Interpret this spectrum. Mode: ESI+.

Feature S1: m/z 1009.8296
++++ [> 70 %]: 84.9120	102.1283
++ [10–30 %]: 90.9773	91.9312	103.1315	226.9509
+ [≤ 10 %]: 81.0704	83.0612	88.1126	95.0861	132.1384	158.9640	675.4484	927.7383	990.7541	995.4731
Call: Low-mass fragments fit 102.1283 C6H16N+, 88.1126 C5H14N+. Retention 968 s.

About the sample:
Sample origin: Homo sapiens
Instrument: Q-Exactive
Preparation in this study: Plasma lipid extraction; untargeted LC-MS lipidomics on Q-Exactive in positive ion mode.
Method: positive mode LC-MS, Q-Exactive
Material: plasma
Clinical group: normal control
Study: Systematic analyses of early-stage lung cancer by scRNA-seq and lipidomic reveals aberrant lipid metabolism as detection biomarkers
